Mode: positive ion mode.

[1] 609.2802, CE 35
very strong: 398.227 449.200
strong: 448.257 397.233 [C20H33N2O6+] 578.295
medium: 195.061 [C5H11N2O6+] 437.275 366.289 236.122 369.287 436.136 [C24H22NO7+] 365.350 368.184 [C22H26NO4+] 577.541
weak: 196.139 592.210
Annotation: Best ion formula, uncertain: C33H41N2O9+. A better scan would help confirm this. It comes off at 15.0 min.

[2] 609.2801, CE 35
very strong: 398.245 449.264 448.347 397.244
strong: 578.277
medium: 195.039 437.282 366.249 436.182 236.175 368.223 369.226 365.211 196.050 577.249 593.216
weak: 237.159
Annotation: Best ion formula, uncertain: C33H41N2O9+. A better scan would help confirm this. It comes off at 15.0 min.

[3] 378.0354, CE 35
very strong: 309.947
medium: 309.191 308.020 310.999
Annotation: Reads as inorganic or metal-containing ion. A better scan would help confirm this. It comes off at 14.8 min.

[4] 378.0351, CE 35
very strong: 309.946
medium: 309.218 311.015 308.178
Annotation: Reads as inorganic or metal-containing ion. A better scan would help confirm this. It comes off at 14.8 min.

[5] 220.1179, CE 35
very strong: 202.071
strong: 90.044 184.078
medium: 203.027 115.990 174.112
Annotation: Best ion formula, uncertain: C9H18NO5+. A better scan would help confirm this. Much of the strong signal is not assigned to this ion. It comes off at 15.0 min.

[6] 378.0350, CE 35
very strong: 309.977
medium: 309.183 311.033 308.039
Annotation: Reads as inorganic or metal-containing ion. A better scan would help confirm this. It comes off at 14.7 min.

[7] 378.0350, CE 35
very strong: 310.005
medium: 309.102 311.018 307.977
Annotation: Reads as inorganic or metal-containing ion. A better scan would help confirm this. It comes off at 15.0 min.

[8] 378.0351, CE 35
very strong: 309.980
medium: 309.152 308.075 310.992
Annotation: Reads as inorganic or metal-containing ion. A better scan would help confirm this. It comes off at 14.7 min.

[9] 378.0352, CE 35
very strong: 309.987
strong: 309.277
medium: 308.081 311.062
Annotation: Reads as inorganic or metal-containing ion. A better scan would help confirm this. It comes off at 14.9 min.

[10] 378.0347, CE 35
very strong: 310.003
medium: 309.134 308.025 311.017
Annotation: Reads as inorganic or metal-containing ion. A better scan would help confirm this. It comes off at 14.9 min.

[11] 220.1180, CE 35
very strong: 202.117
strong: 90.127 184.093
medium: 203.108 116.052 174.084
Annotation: The ion is C9H18NO5+. A better scan would help confirm this. Much of the strong signal is not assigned to this ion. It comes off at 15.0 min.

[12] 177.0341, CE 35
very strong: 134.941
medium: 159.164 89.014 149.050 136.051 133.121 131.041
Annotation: Reads as inorganic or metal-containing ion. A better scan would help confirm this. It comes off at 14.8 min.

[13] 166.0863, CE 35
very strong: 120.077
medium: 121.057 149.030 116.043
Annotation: Best ion formula, uncertain: C9H12NO2+. It comes off at 14.7 min.

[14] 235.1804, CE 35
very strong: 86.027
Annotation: Best ion formula, uncertain: C14H23N2O+. Much of the strong signal is not assigned to this ion. It comes off at 14.9 min.

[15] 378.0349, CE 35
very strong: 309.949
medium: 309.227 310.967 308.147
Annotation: Reads as inorganic or metal-containing ion. A better scan would help confirm this. It comes off at 15.0 min.

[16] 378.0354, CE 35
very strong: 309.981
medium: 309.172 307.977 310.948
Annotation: Reads as inorganic or metal-containing ion. It comes off at 14.8 min.

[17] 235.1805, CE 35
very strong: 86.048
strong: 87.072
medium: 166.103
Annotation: Best ion formula, uncertain: C14H23N2O+. It comes off at 15.1 min.

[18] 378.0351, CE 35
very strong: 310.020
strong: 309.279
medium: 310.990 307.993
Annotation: Reads as inorganic or metal-containing ion. A better scan would help confirm this. It comes off at 14.9 min.

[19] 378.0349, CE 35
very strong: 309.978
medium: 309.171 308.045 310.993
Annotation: Reads as inorganic or metal-containing ion. A better scan would help confirm this. It comes off at 14.9 min.

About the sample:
Listed for the study as a whole: Jatropha curcas, blank sample
MS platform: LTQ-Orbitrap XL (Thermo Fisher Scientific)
This injection: isolate: KDRI2022_SE15_JC0004; dev stage: stage 4; tissue: fruit; organism: Jatropha curcas
Study: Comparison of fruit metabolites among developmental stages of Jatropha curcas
